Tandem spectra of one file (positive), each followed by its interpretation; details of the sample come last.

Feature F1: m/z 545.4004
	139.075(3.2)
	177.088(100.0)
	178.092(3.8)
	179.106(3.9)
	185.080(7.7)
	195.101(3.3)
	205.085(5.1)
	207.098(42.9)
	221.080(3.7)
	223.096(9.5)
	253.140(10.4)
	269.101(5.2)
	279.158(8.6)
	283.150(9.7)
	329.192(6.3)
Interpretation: Best ion formula, uncertain: C28H58NaO8+. This ion alone may not settle the call. (p = 0.58). It comes off at 9.0 min.

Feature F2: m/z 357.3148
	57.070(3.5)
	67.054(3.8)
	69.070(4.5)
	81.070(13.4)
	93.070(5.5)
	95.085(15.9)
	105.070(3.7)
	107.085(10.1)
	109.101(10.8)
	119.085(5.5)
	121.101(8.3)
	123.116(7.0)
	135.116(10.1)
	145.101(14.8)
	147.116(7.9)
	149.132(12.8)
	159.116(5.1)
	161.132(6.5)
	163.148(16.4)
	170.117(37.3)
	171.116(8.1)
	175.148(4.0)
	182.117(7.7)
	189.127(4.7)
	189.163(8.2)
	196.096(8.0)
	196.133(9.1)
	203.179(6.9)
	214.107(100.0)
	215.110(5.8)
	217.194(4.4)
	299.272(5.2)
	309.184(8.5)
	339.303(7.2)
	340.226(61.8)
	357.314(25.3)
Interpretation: Peaks explained: 163.148 C12H19+, 149.132 C11H17+, 145.101 C11H13+, 109.101 C8H13+, 95.085 C7H11+, 81.070 C6H9+. Likely formula C25H40O ([M+H]+, ion C25H41O+). Much of the strong signal is not assigned to this ion. It comes off at 9.0 min.

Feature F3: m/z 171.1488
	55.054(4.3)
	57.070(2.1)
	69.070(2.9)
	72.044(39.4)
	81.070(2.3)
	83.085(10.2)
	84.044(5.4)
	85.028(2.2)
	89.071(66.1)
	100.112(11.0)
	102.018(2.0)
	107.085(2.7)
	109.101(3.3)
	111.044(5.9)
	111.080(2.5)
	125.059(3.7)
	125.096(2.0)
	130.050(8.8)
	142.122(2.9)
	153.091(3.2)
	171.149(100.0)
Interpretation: Fragment formulas: 100.112 C6H14N+, 89.071 C3H9N2O+, 83.085 C6H11+, 72.044 C3H6NO+. [M+H]+ of C9H18N2O; best candidate, uncertain: 3-Cyclohexyl-1,1-dimethylurea, CN(C)C(=O)NC1CCCCC1. (p = 0.63). It comes off at 8.9 min.
Possible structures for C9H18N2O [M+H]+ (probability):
- 3-Cyclohexyl-1,1-dimethylurea, CN(C)C(=O)NC1CCCCC1, p=0.63
- none of these, p=0.37

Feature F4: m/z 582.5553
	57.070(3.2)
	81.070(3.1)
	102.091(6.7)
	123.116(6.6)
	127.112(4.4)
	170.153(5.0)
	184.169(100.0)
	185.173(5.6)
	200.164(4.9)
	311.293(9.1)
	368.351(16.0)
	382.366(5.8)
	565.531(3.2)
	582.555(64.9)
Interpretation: Best ion formula, uncertain: C35H72N3O3+. A better scan would help confirm this. (p = 0.72). It comes off at 8.9 min.

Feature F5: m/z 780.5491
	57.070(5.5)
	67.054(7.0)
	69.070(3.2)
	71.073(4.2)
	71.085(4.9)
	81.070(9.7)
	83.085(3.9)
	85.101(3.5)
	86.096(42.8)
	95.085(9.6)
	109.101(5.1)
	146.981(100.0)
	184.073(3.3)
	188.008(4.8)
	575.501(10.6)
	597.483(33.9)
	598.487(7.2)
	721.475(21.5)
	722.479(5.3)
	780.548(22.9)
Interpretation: Losses from the precursor: C3H9N to 721.475. Assigned ions: 721.475 C39H71NaO8P+, 146.981 C2H5NaO4P+, 86.096 C5H12N+, 81.070 C6H9+. Likely formula C42H80NO8P ([M+Na]+, ion C42H80NNaO8P+). Likely class: Glycerophospholipids. (p = 0.89). It comes off at 9.0 min.

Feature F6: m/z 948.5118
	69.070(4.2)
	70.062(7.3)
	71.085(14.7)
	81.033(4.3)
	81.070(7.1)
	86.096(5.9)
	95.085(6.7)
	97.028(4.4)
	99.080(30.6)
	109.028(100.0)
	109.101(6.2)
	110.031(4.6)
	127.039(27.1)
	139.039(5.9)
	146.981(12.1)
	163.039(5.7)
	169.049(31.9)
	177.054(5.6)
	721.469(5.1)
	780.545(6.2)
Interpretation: Fragments: 169.049 C8H9O4+, 109.028 C6H5O2+, 99.080 C6H11O+. Best ion formula, uncertain: C46H78NO19+. (p = 0.60). It comes off at 9.0 min.

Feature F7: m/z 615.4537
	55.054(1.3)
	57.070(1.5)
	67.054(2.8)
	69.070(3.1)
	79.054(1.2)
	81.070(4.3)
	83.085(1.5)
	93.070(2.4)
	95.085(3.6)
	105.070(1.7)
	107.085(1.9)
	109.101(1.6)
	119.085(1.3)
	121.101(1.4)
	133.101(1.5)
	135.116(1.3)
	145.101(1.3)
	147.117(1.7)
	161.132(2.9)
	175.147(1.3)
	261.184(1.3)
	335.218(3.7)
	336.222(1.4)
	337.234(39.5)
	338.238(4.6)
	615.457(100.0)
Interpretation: Low-mass fragments fit 95.085 C7H11+, 81.070 C6H9+, 69.070 C5H9+. It comes off at 8.9 min.

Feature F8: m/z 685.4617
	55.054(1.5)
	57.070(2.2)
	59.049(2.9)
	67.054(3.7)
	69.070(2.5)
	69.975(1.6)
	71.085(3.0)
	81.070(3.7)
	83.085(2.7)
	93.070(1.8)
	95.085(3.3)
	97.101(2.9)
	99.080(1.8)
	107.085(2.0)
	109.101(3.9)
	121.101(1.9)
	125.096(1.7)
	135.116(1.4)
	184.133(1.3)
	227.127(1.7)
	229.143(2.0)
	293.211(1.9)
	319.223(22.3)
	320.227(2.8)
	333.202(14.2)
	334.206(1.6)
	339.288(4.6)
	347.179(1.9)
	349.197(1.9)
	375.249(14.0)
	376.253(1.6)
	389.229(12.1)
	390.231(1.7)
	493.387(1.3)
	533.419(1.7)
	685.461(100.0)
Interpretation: Low-mass fragments fit 109.101 C8H13+, 81.070 C6H9+, 67.054 C5H7+. Candidate ion formulas, none certain: C39H66NaO8+ (96% of fragment height). It comes off at 9.0 min.

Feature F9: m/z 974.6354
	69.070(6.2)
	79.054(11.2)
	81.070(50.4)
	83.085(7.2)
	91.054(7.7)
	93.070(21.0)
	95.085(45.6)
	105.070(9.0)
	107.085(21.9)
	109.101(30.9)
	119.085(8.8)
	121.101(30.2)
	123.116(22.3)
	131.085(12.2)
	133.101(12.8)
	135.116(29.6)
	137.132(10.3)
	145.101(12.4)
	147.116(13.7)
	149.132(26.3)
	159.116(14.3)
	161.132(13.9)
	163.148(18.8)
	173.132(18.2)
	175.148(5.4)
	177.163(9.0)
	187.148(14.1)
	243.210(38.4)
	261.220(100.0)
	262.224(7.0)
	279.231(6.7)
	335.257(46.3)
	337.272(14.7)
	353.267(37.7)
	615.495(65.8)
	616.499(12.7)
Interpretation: Low-mass fragments fit 109.101 C8H13+, 95.085 C7H11+, 81.070 C6H9+. It comes off at 9.0 min.

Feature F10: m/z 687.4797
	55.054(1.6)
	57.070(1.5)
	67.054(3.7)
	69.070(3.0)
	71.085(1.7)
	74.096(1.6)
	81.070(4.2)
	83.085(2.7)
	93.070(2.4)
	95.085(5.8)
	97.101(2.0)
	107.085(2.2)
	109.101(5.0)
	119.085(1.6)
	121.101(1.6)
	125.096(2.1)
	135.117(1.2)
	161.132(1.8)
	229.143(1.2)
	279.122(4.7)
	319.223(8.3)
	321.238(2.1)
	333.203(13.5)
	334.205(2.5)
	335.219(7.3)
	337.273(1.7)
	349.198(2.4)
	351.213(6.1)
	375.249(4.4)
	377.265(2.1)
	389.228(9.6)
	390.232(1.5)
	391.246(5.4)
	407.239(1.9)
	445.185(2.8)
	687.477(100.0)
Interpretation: Best ion formula, uncertain: C39H68NaO8+. This ion alone may not settle the call. (p = 0.73). It comes off at 8.9 min.

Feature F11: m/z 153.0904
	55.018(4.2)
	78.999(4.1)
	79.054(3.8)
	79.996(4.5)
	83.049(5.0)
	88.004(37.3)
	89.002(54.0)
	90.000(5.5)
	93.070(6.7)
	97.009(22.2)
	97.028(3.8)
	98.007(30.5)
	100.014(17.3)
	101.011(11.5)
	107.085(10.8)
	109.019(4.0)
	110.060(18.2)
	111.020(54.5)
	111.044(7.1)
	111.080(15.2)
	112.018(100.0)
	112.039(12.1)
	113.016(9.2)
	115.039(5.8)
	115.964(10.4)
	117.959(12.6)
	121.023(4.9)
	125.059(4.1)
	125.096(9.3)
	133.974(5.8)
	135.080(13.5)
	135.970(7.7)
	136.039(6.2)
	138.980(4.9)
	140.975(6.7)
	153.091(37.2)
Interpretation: Losses from the precursor: H2O to 135.080, C2H2O to 111.080, CH2O2 to 107.085. Composition C9H13O2+; not identified further. A better scan would help confirm this. Much of the strong signal is not assigned to this ion. It comes off at 8.9 min.

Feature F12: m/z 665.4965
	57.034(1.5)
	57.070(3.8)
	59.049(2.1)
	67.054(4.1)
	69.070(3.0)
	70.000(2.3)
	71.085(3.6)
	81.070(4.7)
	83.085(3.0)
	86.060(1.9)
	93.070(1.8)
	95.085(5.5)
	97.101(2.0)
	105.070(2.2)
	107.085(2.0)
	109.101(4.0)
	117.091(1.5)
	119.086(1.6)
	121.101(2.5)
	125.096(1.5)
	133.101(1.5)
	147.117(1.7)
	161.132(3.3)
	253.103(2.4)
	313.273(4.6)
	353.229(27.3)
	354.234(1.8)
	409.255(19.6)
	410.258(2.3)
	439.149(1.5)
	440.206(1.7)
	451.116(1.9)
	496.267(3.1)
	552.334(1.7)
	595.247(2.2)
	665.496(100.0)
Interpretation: Main product ions: 409.255 C21H38NaO6+, 353.229 C18H34NaO5+, 95.085 C7H11+. Best ion formula, uncertain: C37H70NaO8+. It comes off at 8.9 min.

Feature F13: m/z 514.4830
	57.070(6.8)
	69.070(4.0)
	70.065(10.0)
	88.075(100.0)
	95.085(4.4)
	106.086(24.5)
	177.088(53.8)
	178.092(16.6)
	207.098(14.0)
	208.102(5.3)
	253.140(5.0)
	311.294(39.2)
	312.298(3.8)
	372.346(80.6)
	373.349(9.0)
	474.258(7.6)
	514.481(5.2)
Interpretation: Low-mass fragments fit 106.086 C4H12NO2+, 88.075 C4H10NO+, 70.065 C4H8N+. It comes off at 8.9 min.

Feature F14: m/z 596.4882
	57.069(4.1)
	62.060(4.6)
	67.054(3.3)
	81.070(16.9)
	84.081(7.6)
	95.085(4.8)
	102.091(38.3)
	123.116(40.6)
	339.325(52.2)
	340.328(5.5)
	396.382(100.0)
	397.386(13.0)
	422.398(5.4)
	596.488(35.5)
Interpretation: Fragment formulas: 396.382 C25H50NO2+, 339.325 C22H43O2+. Likely formula C35H65NO6 ([M+H]+, ion C35H66NO6+). Likely class: Fatty Acyls. (p = 0.79). It comes off at 8.9 min.
Possible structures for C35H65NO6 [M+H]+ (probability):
- CCCCCCCCCCCCCCCCCCCC(=O)OCCN1C(C)(C)CC(OC(=O)CCC(=O)O)CC1(C)C (in silico), p=0.15
- none of these, p=0.85

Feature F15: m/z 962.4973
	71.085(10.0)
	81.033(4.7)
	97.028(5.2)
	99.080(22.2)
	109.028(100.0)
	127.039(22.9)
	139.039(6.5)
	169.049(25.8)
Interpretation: Assigned ions: 169.049 C8H9O4+, 127.039 C6H7O3+, 109.028 C6H5O2+, 99.080 C6H11O+. Best ion formula, uncertain: C46H76NO20+. (p = 0.60). It comes off at 8.9 min.

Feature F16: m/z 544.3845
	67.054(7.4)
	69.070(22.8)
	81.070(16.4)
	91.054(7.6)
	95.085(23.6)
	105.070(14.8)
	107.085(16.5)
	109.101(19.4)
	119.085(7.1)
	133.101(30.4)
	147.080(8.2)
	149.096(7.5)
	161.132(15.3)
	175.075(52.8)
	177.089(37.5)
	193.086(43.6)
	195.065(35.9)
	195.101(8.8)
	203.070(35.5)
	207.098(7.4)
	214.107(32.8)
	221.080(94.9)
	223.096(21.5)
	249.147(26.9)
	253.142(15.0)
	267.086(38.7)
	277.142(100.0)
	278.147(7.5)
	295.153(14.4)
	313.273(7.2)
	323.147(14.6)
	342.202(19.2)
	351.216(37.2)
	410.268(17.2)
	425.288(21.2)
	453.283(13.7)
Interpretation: Peaks explained: 277.142 C16H21O4+, 221.080 C12H13O4+, 175.075 C11H11O2+. Best ion formula, uncertain: C29H54NO8+. (p = 0.59). It comes off at 8.9 min.

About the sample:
Species: Alternaria
Instrument: Q Exactive
Preparation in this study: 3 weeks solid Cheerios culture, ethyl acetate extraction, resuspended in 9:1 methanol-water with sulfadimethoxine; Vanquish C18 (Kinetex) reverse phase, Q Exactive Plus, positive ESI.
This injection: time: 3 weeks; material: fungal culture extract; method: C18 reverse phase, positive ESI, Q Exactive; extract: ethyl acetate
Project: Chemical and Genetic Fungal Diversity
MassIVE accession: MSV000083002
